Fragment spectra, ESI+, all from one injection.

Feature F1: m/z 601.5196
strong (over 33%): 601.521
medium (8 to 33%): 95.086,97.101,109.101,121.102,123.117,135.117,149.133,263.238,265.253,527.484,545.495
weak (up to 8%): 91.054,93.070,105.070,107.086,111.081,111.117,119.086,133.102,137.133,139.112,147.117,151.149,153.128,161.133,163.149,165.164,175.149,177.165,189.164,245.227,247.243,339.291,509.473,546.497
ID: Best ion formula, uncertain: C39H69O4+. tR 22.5 min.
Peak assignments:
91.054 C7H7+
93.070 C7H9+
95.086 C7H11+
97.101 C7H13+
105.070 C8H9+
107.086 C8H11+
109.101 C8H13+
111.081 C7H11O+
111.117 C8H15+
119.086 C9H11+
121.102 C9H13+
123.117 C9H15+
133.102 C10H13+
135.117 C10H15+
137.133 C10H17+
139.112 C9H15O+
147.117 C11H15+
149.133 C11H17+
151.149 C11H19+
153.128 C10H17O+
161.133 C12H17+
163.149 C12H19+
165.164 C12H21+
175.149 C13H19+
177.165 C13H21+
189.164 C14H21+
245.227 C18H29+
247.243 C18H31+
263.238 C18H31O+
265.253 C18H33O+
339.291 C21H39O3+
509.473 C36H61O+ (loss of C3H8O3)
527.484 C36H63O2+ (loss of C3H6O2)
545.495 C36H65O3+ (loss of C3H4O)
601.521 precursor

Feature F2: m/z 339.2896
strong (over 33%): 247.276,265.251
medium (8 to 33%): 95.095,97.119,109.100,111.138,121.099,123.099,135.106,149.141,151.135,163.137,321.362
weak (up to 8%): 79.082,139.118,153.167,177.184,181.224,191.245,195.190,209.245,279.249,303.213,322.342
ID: Best ion formula, uncertain: C21H39O3+. A better scan would help confirm this. tR 22.5 min.

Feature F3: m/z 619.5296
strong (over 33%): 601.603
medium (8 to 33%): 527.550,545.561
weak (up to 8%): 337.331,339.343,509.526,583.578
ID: Reads as inorganic or metal-containing ion. tR 22.5 min.

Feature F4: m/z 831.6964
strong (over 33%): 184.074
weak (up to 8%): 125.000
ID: C47H96N2O7P+; most likely C47H95N2O7P as [M+H]+. No structure assigned. tR 22.5 min.
Peak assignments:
125.000 C2H6O4P+
184.074 C5H15NO4P+

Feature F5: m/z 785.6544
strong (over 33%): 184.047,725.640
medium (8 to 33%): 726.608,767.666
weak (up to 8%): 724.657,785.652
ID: Best ion formula, uncertain: C45H90N2O6P+. A better scan would help confirm this. tR 22.6 min.

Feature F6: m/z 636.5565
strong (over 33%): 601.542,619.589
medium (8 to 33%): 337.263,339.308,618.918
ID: Best ion formula, uncertain: C39H74NO5+. Much of the strong signal is not assigned to this ion. tR 22.6 min.

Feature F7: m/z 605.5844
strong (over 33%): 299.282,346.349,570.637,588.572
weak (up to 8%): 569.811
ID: Reads as inorganic or metal-containing ion. A better scan would help confirm this. tR 22.7 min.

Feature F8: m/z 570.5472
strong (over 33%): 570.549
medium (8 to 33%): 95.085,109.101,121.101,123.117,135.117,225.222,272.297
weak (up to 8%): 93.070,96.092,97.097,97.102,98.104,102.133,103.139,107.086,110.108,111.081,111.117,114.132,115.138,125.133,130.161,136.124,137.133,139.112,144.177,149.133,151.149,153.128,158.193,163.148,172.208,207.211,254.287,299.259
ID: Small ions: 163.148 C12H19+, 151.149 C11H19+, 149.133 C11H17+, 139.112 C9H15O+, 137.133 C10H17+, 135.117 C10H15+, 125.133 C9H17+, 123.117 C9H15+, 121.101 C9H13+, 111.117 C8H15+, 111.081 C7H11O+, 109.101 C8H13+, 107.086 C8H11+, 97.102 C7H13+, 95.085 C7H11+, 93.070 C7H9+. tR 22.7 min.

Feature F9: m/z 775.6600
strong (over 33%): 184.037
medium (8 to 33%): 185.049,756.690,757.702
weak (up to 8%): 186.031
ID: Tentatively the lipid SM 39:1;O2 (C44H89N2O6P, [M+H]+). What was isolated is the M+2 isotope of that ion. tR 22.7 min.

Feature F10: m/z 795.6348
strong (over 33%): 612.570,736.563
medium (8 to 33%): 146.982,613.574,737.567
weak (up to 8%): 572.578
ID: C44H89N2NaO6P+; most likely C44H89N2O6P as [M+Na]+. No structure assigned. Class: Sphingolipids. tR 22.7 min.
Peak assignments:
146.982 C2H5NaO4P+
736.563 C41H80NNaO6P+ (loss of C3H9N)

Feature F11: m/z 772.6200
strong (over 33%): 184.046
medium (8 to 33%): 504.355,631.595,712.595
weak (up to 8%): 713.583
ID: Best ion formula, uncertain: C44H87NO7P+. A better scan would help confirm this. tR 22.7 min.

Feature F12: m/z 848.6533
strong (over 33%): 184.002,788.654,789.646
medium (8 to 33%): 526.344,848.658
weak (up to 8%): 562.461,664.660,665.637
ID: Ion formula C50H91NO7P+; adduct and structure open. A better scan would help confirm this. tR 22.7 min.

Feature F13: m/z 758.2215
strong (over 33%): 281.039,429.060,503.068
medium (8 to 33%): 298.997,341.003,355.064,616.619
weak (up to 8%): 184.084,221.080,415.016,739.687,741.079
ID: Reads as siloxane background ion. A better scan would help confirm this. tR 22.8 min.

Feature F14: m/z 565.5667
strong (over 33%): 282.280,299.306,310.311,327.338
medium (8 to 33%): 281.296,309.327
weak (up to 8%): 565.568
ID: [M+H]+ of C36H72N2O2; probably N-[2-(hexadecanoylamino)ethyl]octadecanamide, CCCCCCCCCCCCCCCCCC(=O)NCCNC(=O)CCCCCCCCCCCCCCC or a near isomer. Class: Fatty Acyls. tR 22.8 min.
Peak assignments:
281.296 C18H37N2+
282.280 C18H36NO+
299.306 C18H39N2O+
309.327 C20H41N2+
310.311 C20H40NO+
327.338 C20H43N2O+
565.568 precursor
Chance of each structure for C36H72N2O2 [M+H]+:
N-[2-(hexadecanoylamino)ethyl]octadecanamide, CCCCCCCCCCCCCCCCCC(=O)NCCNC(=O)CCCCCCCCCCCCCCC (73%)
other (27%)

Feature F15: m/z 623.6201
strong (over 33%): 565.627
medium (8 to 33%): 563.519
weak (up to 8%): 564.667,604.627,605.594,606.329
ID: Reads as inorganic or metal-containing ion. A better scan would help confirm this. tR 22.8 min.

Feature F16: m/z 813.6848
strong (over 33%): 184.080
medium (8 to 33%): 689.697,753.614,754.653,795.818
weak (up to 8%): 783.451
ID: Ion formula C47H94N2O6P+; adduct and structure open. A better scan would help confirm this. tR 22.8 min.

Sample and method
Instrument: LTQ Velos ETD
Study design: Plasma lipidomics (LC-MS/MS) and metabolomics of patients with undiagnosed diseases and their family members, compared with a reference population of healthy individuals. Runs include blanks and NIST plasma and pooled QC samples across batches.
Run type: pooled QC
Method: LC-MS/MS lipidomics, positive mode
Project: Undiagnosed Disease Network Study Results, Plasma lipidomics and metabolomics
